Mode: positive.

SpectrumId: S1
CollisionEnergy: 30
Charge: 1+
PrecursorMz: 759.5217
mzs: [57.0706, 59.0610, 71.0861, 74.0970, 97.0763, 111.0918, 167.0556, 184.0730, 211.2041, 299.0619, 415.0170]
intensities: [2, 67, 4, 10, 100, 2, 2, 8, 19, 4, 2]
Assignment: Low-mass fragments fit 97.0763 C5H9N2+, 74.0970 C4H12N+. tR 956 s.

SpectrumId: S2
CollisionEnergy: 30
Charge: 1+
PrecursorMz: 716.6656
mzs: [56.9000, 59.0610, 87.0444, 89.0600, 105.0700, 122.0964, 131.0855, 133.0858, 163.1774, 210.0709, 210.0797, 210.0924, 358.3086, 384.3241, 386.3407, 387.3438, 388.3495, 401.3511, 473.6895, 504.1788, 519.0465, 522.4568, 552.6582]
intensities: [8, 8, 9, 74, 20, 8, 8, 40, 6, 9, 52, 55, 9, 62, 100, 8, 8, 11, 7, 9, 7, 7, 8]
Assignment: Low-mass fragments fit 133.0858 C6H13O3+, 131.0855 C10H11+, 122.0964 C8H12N+, 105.0700 C8H9+, 89.0600 C4H9O2+, 87.0444 C4H7O2+. Commonly read as 133.0858 (polyethylene glycol unit), 89.0600 (polyethylene glycol unit), though other structures fit. tR 957 s.

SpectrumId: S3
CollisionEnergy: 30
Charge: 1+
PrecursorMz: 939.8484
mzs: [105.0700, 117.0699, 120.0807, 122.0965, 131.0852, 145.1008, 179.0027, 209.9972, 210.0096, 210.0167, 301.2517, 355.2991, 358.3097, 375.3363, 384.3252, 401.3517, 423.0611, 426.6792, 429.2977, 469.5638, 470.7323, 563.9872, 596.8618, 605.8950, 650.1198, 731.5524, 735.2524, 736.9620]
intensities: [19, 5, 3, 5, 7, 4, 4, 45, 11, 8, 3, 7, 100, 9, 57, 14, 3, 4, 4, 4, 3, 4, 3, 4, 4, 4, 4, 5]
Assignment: Low-mass fragments fit 131.0852 C10H11+, 122.0965 C8H12N+, 105.0700 C8H9+. tR 952 s.

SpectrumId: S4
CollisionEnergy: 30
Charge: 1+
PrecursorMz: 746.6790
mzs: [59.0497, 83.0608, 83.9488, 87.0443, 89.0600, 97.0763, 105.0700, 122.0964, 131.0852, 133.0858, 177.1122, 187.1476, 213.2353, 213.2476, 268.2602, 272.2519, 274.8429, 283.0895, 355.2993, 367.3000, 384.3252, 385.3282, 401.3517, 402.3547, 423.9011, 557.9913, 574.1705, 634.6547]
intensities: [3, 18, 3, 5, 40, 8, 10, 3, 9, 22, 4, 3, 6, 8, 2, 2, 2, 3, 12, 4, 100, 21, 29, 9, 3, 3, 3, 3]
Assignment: Low-mass fragments fit 133.0858 C6H13O3+, 131.0852 C10H11+, 105.0700 C8H9+, 97.0763 C5H9N2+, 89.0600 C4H9O2+, 87.0443 C4H7O2+, 83.0608 C4H7N2+. Commonly read as 133.0858 (polyethylene glycol unit), 89.0600 (polyethylene glycol unit), though other structures fit. tR 955 s.

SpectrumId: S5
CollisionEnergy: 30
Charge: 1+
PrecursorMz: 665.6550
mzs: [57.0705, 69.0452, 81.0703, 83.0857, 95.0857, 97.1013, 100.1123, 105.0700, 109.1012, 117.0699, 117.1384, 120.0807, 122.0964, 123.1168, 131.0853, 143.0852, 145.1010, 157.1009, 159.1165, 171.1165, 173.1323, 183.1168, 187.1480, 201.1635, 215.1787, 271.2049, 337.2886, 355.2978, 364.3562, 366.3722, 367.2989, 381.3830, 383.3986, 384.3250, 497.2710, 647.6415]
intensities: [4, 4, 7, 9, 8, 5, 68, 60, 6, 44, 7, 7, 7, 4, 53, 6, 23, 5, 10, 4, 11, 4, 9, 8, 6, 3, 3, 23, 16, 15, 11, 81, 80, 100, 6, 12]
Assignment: Ion C42H85N2O3+, likely [M+H]+ of C42H84N2O3; structure open. tR 956 s.

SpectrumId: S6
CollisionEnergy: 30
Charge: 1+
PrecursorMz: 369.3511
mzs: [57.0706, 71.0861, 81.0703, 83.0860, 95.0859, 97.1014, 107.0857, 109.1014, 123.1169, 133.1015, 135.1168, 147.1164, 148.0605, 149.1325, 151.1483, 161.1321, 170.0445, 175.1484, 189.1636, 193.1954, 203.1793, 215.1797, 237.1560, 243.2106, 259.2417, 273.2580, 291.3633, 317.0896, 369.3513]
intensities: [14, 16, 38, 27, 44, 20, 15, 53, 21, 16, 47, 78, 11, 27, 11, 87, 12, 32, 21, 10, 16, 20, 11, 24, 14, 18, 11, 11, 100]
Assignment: Tentatively 5-beta-cholestan-3-beta,6-beta-diol, CC(C)CCCC(C)C1CCC2C3CC(O)C4CC(O)CCC4(C)C3CCC12C or a related isomer (C27H48O2, [M+H-2H2O]+). Class: Steroids and steroid derivatives. tR 956 s.
Fragment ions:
- 57.0706 = C4H9+
- 71.0861 = C5H11+
- 81.0703 = C6H9+
- 83.0860 = C6H11+
- 95.0859 = C7H11+
- 97.1014 = C7H13+
- 107.0857 = C8H11+
- 109.1014 = C8H13+
- 123.1169 = C9H15+
- 133.1015 = C10H13+
- 135.1168 = C10H15+
- 147.1164 = C11H15+
- 149.1325 = C11H17+
- 151.1483 = C11H19+
- 161.1321 = C12H17+
- 175.1484 = C13H19+
- 189.1636 = C14H21+
- 193.1954 = C14H25+
- 203.1793 = C15H23+
- 215.1797 = C16H23+
- 243.2106 = C18H27+
- 259.2417 = C19H31+
- 273.2580 = C20H33+
- 369.3513 = C27H45+ (precursor)
Possible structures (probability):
- Cholesterol, CC(C)CCCC(C)C1CCC2C3CC=C4CC(O)CCC4(C)C3CCC12C as [M+H-H2O]+: 0.30
- 5-beta-cholestan-3-beta,6-beta-diol, CC(C)CCCC(C)C1CCC2C3CC(O)C4CC(O)CCC4(C)C3CCC12C as [M+H-2H2O]+: 0.05
- not listed: 0.65

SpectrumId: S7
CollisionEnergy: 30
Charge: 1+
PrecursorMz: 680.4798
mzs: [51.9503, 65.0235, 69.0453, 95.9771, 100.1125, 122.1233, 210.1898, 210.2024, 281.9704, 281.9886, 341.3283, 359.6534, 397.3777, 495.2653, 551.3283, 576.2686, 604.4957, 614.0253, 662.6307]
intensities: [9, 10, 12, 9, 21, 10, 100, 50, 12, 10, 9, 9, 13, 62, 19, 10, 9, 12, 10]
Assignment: Best ion formula, uncertain: C42H67NO4P+. Another ion of the same compound would help confirm this. Much of the strong signal is not assigned to this ion. tR 954 s.

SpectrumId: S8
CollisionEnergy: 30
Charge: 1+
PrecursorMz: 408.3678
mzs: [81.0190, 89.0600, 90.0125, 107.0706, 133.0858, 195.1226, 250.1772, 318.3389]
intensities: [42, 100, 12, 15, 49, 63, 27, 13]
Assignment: Ion C22H50NO5+, likely [M+NH4]+ of C22H46O5; structure open. Class: Organooxygen compounds. The spectrum may be mixed. tR 957 s.
Fragment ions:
- 81.0190 = CH5O4+
- 107.0706 = C4H11O3+
- 195.1226 = C8H19O5+
Possible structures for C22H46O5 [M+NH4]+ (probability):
- 2-[2-[2-(2-tetradecoxyethoxy)ethoxy]ethoxy]ethanol, CCCCCCCCCCCCCCOCCOCCOCCOCCO: 0.15
- CCCCCCCCCCCCC(C)OCCOCCOCCOCCO (in silico): 0.03
- not listed: 0.82

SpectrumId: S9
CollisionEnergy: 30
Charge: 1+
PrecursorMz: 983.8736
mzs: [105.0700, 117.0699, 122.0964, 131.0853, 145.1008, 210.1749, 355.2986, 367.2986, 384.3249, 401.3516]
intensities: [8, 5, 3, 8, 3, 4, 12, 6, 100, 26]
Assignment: Low-mass fragments fit 131.0853 C10H11+, 117.0699 C9H9+, 105.0700 C8H9+. tR 953 s.

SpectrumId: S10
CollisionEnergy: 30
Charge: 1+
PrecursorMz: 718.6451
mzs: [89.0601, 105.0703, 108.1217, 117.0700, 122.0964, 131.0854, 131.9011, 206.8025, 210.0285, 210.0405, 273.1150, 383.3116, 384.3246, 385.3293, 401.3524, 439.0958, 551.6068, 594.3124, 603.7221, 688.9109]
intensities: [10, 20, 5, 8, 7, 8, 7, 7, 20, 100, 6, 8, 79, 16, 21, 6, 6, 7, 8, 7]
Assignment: Low-mass fragments fit 131.0854 C10H11+, 122.0964 C8H12N+, 117.0700 C9H9+, 105.0703 C8H9+, 89.0601 C4H9O2+. tR 953 s.

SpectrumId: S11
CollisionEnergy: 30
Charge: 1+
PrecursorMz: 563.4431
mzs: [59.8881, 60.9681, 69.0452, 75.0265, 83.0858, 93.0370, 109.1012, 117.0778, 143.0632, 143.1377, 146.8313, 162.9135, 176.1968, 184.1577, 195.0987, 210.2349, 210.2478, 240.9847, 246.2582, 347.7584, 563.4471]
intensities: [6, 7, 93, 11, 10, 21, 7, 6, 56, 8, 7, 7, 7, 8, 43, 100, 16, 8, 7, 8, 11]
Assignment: Low-mass fragments fit 109.1012 C8H13+, 83.0858 C6H11+, 69.0452 C3H5N2+. The spectrum may be mixed. tR 954 s.

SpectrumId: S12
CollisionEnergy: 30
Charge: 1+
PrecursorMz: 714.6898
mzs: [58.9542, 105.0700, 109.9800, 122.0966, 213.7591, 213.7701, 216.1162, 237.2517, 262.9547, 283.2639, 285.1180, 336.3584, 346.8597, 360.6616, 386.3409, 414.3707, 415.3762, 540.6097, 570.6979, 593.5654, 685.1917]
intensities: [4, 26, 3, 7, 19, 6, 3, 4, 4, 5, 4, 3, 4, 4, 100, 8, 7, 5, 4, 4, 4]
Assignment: Low-mass fragments fit 122.0966 C8H12N+, 105.0700 C8H9+. tR 955 s.

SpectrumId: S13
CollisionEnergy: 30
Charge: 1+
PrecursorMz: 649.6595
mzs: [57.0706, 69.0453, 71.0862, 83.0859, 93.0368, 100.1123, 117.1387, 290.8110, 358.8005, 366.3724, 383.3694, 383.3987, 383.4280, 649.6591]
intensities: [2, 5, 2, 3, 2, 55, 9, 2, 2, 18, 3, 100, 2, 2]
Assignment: The ion is C42H85N2O2+. tR 954 s.

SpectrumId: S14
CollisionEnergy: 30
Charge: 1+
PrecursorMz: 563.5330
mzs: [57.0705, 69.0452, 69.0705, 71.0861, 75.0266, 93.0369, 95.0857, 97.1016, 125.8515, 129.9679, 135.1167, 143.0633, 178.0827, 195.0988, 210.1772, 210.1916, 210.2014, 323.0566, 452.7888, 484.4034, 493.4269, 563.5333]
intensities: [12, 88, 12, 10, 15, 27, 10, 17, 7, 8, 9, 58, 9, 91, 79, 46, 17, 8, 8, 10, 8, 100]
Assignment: Low-mass fragments fit 135.1167 C10H15+, 97.1016 C7H13+, 95.0857 C7H11+, 71.0861 C5H11+, 69.0452 C3H5N2+. The spectrum may be mixed. tR 952 s.

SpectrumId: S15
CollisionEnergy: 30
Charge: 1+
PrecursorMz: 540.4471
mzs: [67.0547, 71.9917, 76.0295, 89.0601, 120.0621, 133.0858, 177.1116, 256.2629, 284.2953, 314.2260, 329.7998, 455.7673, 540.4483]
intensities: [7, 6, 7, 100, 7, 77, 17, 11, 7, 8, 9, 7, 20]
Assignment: Tentatively CCCCCCCCCCCCCCOCCOCCOCCOCCOCCOCCOCCO or a related isomer (C28H58O8, [M+NH4]+). Class: Organooxygen compounds. tR 954 s.
Fragment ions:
- 67.0547 = C5H7+
- 256.2629 = C16H34NO+
- 284.2953 = C18H38NO+
- 540.4483 = C28H62NO8+ (precursor)
Possible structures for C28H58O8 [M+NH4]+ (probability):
- CCCCCCCCCCCCCCOCCOCCOCCOCCOCCOCCOCCO: 0.34
- not listed: 0.66

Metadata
Instrument: Thermo Q Exactive HF-X Orbitrap
Run type: pooled QC
Method: reversed phase C30, polarity switching
Sample metadata: sec fraction: QC Pool; material: Blood (plasma); chromatography: Reversed phase; Thermo Accucore C30 (150 x 2.1 mm, 2.6 µm); sample source: Plasma VLDL Fraction
Study: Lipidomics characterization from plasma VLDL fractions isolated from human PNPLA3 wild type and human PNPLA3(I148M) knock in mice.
